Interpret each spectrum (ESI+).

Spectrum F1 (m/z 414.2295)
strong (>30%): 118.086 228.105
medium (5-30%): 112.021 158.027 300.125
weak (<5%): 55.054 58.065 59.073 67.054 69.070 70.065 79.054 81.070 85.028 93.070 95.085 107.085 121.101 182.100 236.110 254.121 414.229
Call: Tentative formulas, best first: C21H36NO5S+ (score 0.80, explains 97%). Top candidate: [M+H]+ of C21H35NO5S. Under C21H36NO5S+: assigned ions: 300.125 C14H22NO4S+, 228.105 C11H18NO2S+, 182.100 C10H16NS+, 158.027 C6H8NO2S+, 118.086 C5H12NO2+, 112.021 C5H6NS+, 85.028 C4H5O2+, 81.070 C6H9+. Observed at 339 s.

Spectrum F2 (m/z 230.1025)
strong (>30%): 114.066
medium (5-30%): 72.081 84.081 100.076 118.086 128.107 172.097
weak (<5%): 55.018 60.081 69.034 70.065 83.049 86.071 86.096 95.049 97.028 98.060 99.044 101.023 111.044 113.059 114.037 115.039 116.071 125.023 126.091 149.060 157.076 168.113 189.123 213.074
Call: Tentative composition C10H16NO5+. A better scan would help confirm this. Observed at 78 s.

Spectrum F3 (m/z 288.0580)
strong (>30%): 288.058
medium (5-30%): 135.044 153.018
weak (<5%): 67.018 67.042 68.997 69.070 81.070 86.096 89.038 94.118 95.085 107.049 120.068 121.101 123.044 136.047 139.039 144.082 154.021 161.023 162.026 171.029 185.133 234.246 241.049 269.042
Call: Fragments with one fitting formula: 171.029 C7H7O5+, 139.039 C7H7O3+, 123.044 C7H7O2+, 107.049 C7H7O+, 86.096 C5H12N+, 81.070 C6H9+, 69.070 C5H9+, 67.018 C4H3O+. Observed at 289 s.

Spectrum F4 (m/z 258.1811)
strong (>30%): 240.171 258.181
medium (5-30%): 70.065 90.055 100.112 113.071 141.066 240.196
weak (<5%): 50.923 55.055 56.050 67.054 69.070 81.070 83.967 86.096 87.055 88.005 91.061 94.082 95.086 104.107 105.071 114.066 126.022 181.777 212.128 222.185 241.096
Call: Tentative composition C12H24N3O3+. Observed at 253 s.
Assigned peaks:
- 258.181 = C12H24N3O3+ (precursor)
- 240.171 = C12H22N3O2+ (loss of H2O)
- 212.128 = C11H18NO3+ (loss of CH6N2)
- 141.066 = C6H9N2O2+
- 114.066 = C4H8N3O+
- 113.071 = C5H9N2O+
- 105.071 = C8H9+
- 104.107 = C5H14NO+
- 100.112 = C6H14N+
- 95.086 = C7H11+
- 90.055 = C3H8NO2+
- 87.055 = C3H7N2O+
- 86.096 = C5H12N+
- 81.070 = C6H9+
- 70.065 = C4H8N+
- 69.070 = C5H9+
- 67.054 = C5H7+
- 56.050 = C3H6N+
- 55.055 = C4H7+

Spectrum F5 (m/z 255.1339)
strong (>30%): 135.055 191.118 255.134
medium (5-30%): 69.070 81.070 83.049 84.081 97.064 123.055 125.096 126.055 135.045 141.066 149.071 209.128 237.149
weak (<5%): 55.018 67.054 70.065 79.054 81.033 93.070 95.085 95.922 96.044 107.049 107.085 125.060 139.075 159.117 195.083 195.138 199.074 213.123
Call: Likely formula C12H18N2O4 ([M+H]+, ion C12H19N2O4+). Observed at 227 s.
Assigned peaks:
- 255.134 = C12H19N2O4+ (precursor)
- 213.123 = C10H17N2O3+ (loss of C2H2O)
- 209.128 = C11H17N2O2+ (loss of CH2O2)
- 191.118 = C11H15N2O+ (loss of CH2O2 + H2O)
- 149.071 = C8H9N2O+
- 141.066 = C6H9N2O2+
- 139.075 = C8H11O2+
- 135.055 = C7H7N2O+
- 135.045 = C8H7O2+
- 126.055 = C6H8NO2+
- 125.096 = C8H13O+
- 123.055 = C6H7N2O+
- 107.085 = C8H11+
- 107.049 = C7H7O+
- 97.064 = C6H9O+
- 96.044 = C5H6NO+
- 95.085 = C7H11+
- 93.070 = C7H9+
- 84.081 = C5H10N+
- 83.049 = C5H7O+
- 81.070 = C6H9+
- 81.033 = C5H5O+
- 79.054 = C6H7+
- 70.065 = C4H8N+
- 69.070 = C5H9+
- 67.054 = C5H7+
- 55.018 = C3H3O+

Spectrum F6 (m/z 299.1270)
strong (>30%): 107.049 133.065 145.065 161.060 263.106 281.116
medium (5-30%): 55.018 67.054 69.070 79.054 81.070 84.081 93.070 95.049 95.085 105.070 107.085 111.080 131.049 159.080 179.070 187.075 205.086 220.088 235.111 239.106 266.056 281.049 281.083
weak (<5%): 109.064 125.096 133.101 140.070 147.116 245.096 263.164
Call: Neutral losses: H2O to 281.116, 2 H2O to 263.106, C2H4O2 to 239.106. Fragments with one fitting formula: 107.085 C8H11+, 107.049 C7H7O+, 105.070 C8H9+, 95.085 C7H11+, 95.049 C6H7O+, 93.070 C7H9+, 84.081 C5H10N+, 81.070 C6H9+, 79.054 C6H7+, 69.070 C5H9+, 67.054 C5H7+, 55.018 C3H3O+. Observed at 262 s.

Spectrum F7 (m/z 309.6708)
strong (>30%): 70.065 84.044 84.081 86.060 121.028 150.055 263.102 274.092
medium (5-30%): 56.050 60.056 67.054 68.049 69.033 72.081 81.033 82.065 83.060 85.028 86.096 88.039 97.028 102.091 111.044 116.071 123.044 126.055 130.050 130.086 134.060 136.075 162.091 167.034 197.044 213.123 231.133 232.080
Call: Fragments with one fitting formula: 102.091 C5H12NO+, 97.028 C5H5O2+, 88.039 C3H6NO2+, 86.096 C5H12N+, 86.060 C4H8NO+, 85.028 C4H5O2+, 84.081 C5H10N+, 84.044 C4H6NO+, 83.060 C4H7N2+, 82.065 C5H8N+, 81.033 C5H5O+, 72.081 C4H10N+, 70.065 C4H8N+, 69.033 C4H5O+, 68.049 C4H6N+, 67.054 C5H7+, 56.050 C3H6N+. Often a marker: 86.096 (leucine or isoleucine immonium), 84.081 (lysine or pipecolate immonium), 84.044 (glutamate or glutamine fragment); isomers are possible. Observed at 63 s.

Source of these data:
Organism: Mus musculus
MS platform: Q Exactive
Material: feces
Extract: 70% methanol
Genotype: wild type
Dataset: BAAT knockout mouse metabolome
